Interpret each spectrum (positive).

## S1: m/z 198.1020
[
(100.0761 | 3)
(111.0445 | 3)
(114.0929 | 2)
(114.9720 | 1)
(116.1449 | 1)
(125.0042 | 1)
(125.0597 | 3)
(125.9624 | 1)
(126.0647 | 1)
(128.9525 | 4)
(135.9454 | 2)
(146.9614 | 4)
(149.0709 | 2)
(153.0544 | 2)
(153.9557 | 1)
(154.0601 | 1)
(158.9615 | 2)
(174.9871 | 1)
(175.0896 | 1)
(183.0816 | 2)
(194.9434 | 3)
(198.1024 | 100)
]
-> Not annotated. RT = 137 s

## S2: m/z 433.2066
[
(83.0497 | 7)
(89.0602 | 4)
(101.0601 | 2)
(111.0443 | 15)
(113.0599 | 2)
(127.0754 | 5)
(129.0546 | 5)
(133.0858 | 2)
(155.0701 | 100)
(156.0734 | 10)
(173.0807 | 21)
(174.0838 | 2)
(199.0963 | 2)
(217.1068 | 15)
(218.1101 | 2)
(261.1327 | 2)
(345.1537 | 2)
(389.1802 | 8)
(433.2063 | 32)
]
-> [M+H]+ of C20H32O10; best candidate, uncertain: 1,4,7,14,17,20-hexaoxacyclohexacosane-8,13,21,26-tetrone, O=C1CCCCC(=O)OCCOCCOC(=O)CCCCC(=O)OCCOCCO1. Likely class: Carboxylic acids and derivatives. Estimated probability 0.67. RT = 136 s.
Candidates for C20H32O10 [M+H]+, with the chance of each: 1,4,7,14,17,20-hexaoxacyclohexacosane-8,13,21,26-tetrone, O=C1CCCCC(=O)OCCOCCOC(=O)CCCCC(=O)OCCOCCO1 (67%) | none of these (33%)
Fragment ions: 433.2063 = C20H33O10+ (precursor) | 389.1802 = C18H29O9+ loss of C2H4O | 217.1068 = C10H17O5+ | 173.0807 = C8H13O4+ | 129.0546 = C6H9O3+ | 127.0754 = C7H11O2+ | 111.0443 = C6H7O2+ | 83.0497 = C5H7O+

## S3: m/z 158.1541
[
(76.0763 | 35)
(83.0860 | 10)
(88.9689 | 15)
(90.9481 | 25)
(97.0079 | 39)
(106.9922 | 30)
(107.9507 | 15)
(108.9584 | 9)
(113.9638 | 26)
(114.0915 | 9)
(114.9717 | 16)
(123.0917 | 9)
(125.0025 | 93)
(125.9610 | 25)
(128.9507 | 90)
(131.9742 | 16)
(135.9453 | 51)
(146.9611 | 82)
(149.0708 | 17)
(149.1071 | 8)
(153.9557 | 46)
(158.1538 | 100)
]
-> Likely formula C9H19NO ([M+H]+, ion C9H20NO+). Much of the strong signal is not assigned to this ion. RT = 136 s

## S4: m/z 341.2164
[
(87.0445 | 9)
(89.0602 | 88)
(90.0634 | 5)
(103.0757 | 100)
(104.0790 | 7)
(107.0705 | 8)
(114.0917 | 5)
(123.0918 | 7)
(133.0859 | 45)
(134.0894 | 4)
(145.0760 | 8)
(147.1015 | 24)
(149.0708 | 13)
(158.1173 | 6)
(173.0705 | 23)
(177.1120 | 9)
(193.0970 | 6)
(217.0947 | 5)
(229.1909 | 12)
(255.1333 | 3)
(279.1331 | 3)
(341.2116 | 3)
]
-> Tentatively COCCOCCOCCOCCOCCOCCOCCO or a related isomer (C15H32O8, [M+H]+). Estimated probability 0.52. RT = 138 s.
Candidates for C15H32O8 [M+H]+, with the chance of each: COCCOCCOCCOCCOCCOCCOCCO (39%) | none of these (61%)
Fragment ions: 177.1120 = C8H17O4+ | 147.1015 = C7H15O3+ | 133.0859 = C6H13O3+ | 107.0705 = C4H11O3+ | 103.0757 = C5H11O2+ | 89.0602 = C4H9O2+ | 87.0445 = C4H7O2+

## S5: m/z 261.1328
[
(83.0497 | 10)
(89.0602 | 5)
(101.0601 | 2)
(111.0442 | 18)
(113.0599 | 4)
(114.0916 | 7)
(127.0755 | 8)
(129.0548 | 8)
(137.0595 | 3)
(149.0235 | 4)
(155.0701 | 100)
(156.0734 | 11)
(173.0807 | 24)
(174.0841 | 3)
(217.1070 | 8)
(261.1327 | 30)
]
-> Probably not a sample metabolite as such: magnesium adduct ion, MgC12H19N3O2+. Estimated probability 0.65. RT = 141 s

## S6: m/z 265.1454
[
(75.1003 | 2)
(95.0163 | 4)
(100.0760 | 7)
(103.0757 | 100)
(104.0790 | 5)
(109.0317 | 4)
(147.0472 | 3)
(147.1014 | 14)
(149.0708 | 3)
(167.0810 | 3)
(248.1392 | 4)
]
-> Ion formula probably C15H21O4+. This scan alone may not settle the call. Estimated probability 0.86. RT = 138 s.
Fragment ions: 147.1014 = C7H15O3+ | 103.0757 = C5H11O2+

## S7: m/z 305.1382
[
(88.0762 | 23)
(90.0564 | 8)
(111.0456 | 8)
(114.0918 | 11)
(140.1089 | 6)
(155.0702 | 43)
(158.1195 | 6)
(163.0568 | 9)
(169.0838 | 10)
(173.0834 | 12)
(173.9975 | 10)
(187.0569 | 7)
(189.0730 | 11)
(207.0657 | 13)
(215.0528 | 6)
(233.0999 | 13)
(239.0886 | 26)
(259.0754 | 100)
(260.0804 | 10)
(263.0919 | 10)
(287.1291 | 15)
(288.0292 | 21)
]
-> Precursor loses H2O to 287.1291. Fragments with one fitting formula: 111.0456 C6H7O2+, 90.0564 C3H8NO2+, 88.0762 C4H10NO+. RT = 140 s

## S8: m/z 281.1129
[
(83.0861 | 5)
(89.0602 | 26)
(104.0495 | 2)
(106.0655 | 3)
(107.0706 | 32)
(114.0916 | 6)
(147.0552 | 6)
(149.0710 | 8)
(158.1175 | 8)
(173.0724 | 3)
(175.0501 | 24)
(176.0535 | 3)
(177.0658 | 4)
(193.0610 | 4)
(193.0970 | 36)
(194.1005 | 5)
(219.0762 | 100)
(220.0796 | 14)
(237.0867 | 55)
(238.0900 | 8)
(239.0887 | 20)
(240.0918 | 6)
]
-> Ranked ion formulas (unconfirmed): C13H17N2O5+ 0.41. Fragments with one fitting formula: 107.0706 C4H11O3+, 89.0602 C4H9O2+, 83.0861 C6H11+. RT = 141 s

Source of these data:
Species: Homo sapiens
Instrument: Q Exactive
Preparation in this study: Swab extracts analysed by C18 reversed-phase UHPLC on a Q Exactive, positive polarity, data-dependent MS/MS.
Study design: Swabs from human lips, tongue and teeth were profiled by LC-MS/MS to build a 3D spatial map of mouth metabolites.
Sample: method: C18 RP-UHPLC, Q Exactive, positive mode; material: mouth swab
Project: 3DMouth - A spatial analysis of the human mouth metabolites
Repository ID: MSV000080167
